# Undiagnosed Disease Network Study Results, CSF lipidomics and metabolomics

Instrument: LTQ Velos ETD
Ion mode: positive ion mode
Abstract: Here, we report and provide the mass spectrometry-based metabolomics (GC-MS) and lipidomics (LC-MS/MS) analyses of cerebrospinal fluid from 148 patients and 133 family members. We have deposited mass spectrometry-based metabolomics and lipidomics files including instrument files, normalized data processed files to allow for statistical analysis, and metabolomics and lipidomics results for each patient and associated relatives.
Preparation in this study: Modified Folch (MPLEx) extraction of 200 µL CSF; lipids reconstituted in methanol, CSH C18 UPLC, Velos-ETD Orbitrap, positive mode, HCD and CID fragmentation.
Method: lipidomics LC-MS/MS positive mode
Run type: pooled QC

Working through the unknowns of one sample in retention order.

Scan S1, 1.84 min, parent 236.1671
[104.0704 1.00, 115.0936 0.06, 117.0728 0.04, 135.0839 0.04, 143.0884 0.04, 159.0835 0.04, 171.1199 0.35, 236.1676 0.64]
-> Formula candidates: C11H26NO2S+ 0.89. The first would be C11H25NO2S as [M+H]+. If C11H26NO2S+: assigned ions: 171.1199 C10H19S+, 143.0884 C8H15S+, 117.0728 C6H13S+, 104.0704 C4H10NO2+.

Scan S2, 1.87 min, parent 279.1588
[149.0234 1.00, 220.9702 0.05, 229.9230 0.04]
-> Likely formula C16H22O4 ([M+H]+, ion C16H23O4+). Likely class: Benzene and substituted derivatives. (p = 0.95).
Peak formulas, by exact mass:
- 149.0234 C8H5O3+ (loss of C8H18O)
Candidates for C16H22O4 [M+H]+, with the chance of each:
- 30% Dibutyl phthalate, CCCCOC(=O)c1ccccc1C(=O)OCCCC
- 11% Diisobutyl phthalate, CC(C)COC(=O)c1ccccc1C(=O)OCC(C)C
- 8% MEHP, CCCCC(CC)COC(=O)c1ccccc1C(=O)O
- 5% Octyl hydrogen phthalate, CCCCCCCCOC(=O)c1ccccc1C(=O)O
- 46% not listed

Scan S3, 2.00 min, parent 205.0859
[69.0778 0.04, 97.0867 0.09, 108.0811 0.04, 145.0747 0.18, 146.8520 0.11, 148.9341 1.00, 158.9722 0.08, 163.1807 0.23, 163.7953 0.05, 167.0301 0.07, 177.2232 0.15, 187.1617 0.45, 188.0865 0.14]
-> Best ion formula, uncertain: C12H13O3+. This scan alone may not settle the call. Some main peaks are unassigned, so the spectrum may be mixed.

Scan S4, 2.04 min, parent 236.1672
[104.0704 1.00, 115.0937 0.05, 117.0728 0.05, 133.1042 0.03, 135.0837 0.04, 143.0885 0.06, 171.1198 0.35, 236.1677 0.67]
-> Formula candidates: C11H26NO2S+ 0.89. The first would be C11H25NO2S as [M+H]+. If C11H26NO2S+: fragment formulas: 171.1198 C10H19S+, 143.0885 C8H15S+, 117.0728 C6H13S+, 104.0704 C4H10NO2+.

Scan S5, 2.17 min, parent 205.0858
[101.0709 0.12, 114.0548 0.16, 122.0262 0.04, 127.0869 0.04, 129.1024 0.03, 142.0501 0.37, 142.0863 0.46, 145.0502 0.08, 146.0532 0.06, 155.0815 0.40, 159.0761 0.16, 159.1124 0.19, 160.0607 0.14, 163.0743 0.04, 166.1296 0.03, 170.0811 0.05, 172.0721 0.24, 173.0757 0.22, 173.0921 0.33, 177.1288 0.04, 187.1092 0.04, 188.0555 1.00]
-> Best ion formula, uncertain: C12H13O3+. This scan alone may not settle the call.

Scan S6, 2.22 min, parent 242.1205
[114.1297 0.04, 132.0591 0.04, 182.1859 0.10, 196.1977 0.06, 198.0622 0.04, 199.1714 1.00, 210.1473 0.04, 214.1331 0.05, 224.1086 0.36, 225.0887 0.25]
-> Best ion formula, uncertain: C12H20NO2S+. This scan alone may not settle the call. Some main peaks are unassigned, so the spectrum may be mixed.

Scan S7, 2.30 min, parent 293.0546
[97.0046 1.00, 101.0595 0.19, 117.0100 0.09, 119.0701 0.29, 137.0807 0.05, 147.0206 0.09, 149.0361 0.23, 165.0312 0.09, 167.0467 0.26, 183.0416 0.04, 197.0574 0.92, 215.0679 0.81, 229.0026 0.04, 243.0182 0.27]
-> Formula candidates: C7H19O8P2+ 0.29. Fragments with one fitting formula: 119.0701 C5H11O3+, 101.0595 C5H9O2+.

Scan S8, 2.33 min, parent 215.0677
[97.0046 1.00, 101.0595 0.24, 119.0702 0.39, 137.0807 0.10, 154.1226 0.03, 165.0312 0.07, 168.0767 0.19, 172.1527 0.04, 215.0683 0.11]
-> Best ion formula, uncertain: C6H16O6P+. Likely class: Organic phosphonic acids and derivatives. (p = 0.68).
Peak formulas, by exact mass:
- 215.0683 C6H16O6P+ precursor
- 165.0312 C5H10O4P+ (loss of CH6O2)
- 119.0702 C5H11O3+ (loss of CH5O3P)
- 101.0595 C5H9O2+ (loss of CH7O4P)
- 97.0046 CH6O3P+ (loss of C5H10O3)

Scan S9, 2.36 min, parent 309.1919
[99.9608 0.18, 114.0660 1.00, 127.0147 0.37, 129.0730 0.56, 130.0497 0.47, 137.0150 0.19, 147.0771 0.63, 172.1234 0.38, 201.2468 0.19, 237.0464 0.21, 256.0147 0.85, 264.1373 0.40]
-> Fragments with one fitting formula: 130.0497 C5H8NO3+, 114.0660 C4H8N3O+.

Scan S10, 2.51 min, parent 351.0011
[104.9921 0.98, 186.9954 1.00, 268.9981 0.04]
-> Reads as salt cluster ion (C8H12O8Na5+). (p = 0.97)

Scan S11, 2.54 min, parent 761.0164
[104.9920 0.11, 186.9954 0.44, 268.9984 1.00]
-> Reads as salt cluster ion (C18H27O18Na10+). (p = 0.85)

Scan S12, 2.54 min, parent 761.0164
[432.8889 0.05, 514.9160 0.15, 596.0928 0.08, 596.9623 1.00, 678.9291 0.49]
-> Reads as salt cluster ion (C18H27O18Na10+). This scan alone may not settle the call. (p = 0.84)

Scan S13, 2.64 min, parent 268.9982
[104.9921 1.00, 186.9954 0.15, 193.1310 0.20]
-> Reads as salt cluster ion (C6H9O6Na4+). This scan alone may not settle the call. (p = 0.82)

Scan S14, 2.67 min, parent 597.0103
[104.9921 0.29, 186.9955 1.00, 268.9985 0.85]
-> Reads as salt cluster ion (C14H21O14Na8+). (p = 0.94)

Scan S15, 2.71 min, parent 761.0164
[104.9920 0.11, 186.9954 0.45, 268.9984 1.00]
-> Reads as salt cluster ion (C18H27O18Na10+). (p = 0.85)

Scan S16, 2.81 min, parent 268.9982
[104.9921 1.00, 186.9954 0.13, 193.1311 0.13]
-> Reads as salt cluster ion (C6H9O6Na4+). This scan alone may not settle the call. (p = 0.93)

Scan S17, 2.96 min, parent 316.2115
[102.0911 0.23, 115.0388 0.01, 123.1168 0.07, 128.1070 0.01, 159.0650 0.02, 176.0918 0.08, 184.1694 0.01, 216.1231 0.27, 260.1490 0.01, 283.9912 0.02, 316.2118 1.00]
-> Tentatively COC(=O)CCC(=O)OCCN1C(C)(C)CC(O)CC1(C)C (C16H29NO5, [M+H]+). Likely class: Fatty Acyls. (p = 0.62).
Peak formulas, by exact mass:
- 316.2118 C16H30NO5+ precursor
- 260.1490 C12H22NO5+ (loss of C4H8)
- 216.1231 C10H18NO4+ (loss of C6H12O)
- 184.1694 C11H22NO+ (loss of C5H8O4)
- 176.0918 C7H14NO4+ (loss of C9H16O)
- 159.0650 C7H11O4+ (loss of C9H19NO)
- 123.1168 C9H15+ (loss of C7H15NO5)
- 102.0911 C5H12NO+
Candidates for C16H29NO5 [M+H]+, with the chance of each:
- 62% COC(=O)CCC(=O)OCCN1C(C)(C)CC(O)CC1(C)C
- 7% C=C(CC(=O)OC)OOCCN1C(C)(C)CC(O)CC1(C)C
- 5% COC(=O)CCC(=O)OCCN1C(C)(C)CCC(O)C1(C)C
- 26% not listed

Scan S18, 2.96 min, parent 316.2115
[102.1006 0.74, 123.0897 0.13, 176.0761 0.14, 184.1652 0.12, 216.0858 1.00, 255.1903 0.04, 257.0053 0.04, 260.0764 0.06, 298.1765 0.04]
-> The ion is C16H30NO5+. This scan alone may not settle the call.

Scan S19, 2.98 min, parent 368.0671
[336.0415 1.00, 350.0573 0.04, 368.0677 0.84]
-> Formula candidates: C19H15NO5P+ 0.47; C20H15ClNO4+ 0.24. Precursor loses CH4O to 336.0415.

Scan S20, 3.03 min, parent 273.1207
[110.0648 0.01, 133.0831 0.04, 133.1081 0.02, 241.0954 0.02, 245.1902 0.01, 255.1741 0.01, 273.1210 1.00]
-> Best ion formula, uncertain: C13H18N2NaO3+. Another ion of the same compound would help confirm this.

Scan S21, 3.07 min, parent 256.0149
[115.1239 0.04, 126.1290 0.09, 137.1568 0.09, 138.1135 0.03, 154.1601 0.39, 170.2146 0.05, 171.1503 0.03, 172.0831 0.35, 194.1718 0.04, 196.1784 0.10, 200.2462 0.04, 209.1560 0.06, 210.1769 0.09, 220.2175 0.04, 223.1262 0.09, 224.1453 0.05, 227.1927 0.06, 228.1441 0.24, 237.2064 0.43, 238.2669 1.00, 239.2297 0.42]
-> Best ion formula, uncertain: C9H8Cl2N5+. This scan alone may not settle the call. Some main peaks are unassigned, so the spectrum may be mixed.

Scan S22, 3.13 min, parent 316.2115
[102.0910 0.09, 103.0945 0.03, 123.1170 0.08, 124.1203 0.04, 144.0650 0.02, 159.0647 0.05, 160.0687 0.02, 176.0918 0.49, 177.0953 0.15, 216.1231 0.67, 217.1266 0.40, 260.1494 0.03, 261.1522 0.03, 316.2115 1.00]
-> Tentatively COC(=O)CCC(=O)OCCN1C(C)(C)CC(O)CC1(C)C or a related isomer (C16H29NO5, [M+H]+). (p = 0.51).
Peak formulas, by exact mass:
- 316.2115 C16H30NO5+ precursor
- 260.1494 C12H22NO5+ (loss of C4H8)
- 216.1231 C10H18NO4+ (loss of C6H12O)
- 176.0918 C7H14NO4+ (loss of C9H16O)
- 159.0647 C7H11O4+ (loss of C9H19NO)
- 123.1170 C9H15+ (loss of C7H15NO5)
- 102.0910 C5H12NO+
Candidates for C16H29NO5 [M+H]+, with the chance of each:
- 34% COC(=O)CCC(=O)OCCN1C(C)(C)CC(O)CC1(C)C
- 12% C=C(CC(=O)OC)OOCCN1C(C)(C)CC(O)CC1(C)C
- 5% COC(=O)CCC(=O)OCCN1C(C)(C)CCC(O)C1(C)C
- 49% not listed
